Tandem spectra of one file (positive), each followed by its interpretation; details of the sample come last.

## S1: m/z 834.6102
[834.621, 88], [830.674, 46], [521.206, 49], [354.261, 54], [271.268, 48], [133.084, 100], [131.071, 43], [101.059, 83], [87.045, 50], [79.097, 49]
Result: Ion formula probably C48H84NO10+. The call may need more than this one scan. Retention 6.7 min.
Assigned peaks: 87.045: C4H7O2+; 101.059: C5H9O2+; 131.071: C6H11O3+; 354.261: C20H36NO4+

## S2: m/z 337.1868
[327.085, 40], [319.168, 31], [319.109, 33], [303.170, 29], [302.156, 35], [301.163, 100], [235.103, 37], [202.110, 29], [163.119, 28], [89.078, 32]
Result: Losses from the precursor: 2 H2O to 301.163. Retention 3.1 min.

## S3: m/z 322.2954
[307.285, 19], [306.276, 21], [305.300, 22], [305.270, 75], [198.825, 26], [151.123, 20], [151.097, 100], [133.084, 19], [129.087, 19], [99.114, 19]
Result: Ion formula probably C17H40NO4+. This scan alone may not settle the call. Some main peaks are unassigned, so the spectrum may be mixed. Retention 6.5 min.

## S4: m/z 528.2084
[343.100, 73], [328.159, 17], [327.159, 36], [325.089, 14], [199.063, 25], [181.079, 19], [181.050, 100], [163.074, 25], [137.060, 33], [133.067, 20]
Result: Ion formula probably C24H34NO12+. Retention 3.0 min.
Assigned peaks: 137.060: C8H9O2+; 163.074: C10H11O2+; 181.050: C9H9O4+; 325.089: C15H17O8+; 327.159: C20H23O4+; 343.100: C15H19O9+

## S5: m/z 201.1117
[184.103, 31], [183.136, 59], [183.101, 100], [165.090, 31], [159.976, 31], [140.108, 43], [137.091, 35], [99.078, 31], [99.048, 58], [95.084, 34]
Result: Ion formula probably C10H17O4+. Some main peaks are unassigned, so the spectrum may be mixed. Retention 2.2 min.

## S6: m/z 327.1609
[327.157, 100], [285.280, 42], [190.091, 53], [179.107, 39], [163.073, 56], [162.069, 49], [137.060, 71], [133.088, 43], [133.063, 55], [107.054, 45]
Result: Composition C20H23O4+; not identified further. This scan alone may not settle the call. Some main peaks are unassigned, so the spectrum may be mixed. Retention 3.0 min.

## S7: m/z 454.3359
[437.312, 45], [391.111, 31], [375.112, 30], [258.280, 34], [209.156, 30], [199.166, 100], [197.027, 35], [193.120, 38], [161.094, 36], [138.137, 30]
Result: Composition C22H48NO8+; not identified further. This scan alone may not settle the call. Some main peaks are unassigned, so the spectrum may be mixed. Retention 5.8 min.

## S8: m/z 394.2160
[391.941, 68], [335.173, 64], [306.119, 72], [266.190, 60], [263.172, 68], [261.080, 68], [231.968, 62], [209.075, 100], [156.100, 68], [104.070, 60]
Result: By mass alone: 104.070 C4H10NO2+. Retention 2.5 min.

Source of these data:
Sample origin: Homo sapiens
Instrument: maXis
Material: skin swab, Arm
Method: C18 positive ESI, maXis Q-TOF
Treatment: common beauty products applied
Time: week 5.5
Clinical group: healthy
Study: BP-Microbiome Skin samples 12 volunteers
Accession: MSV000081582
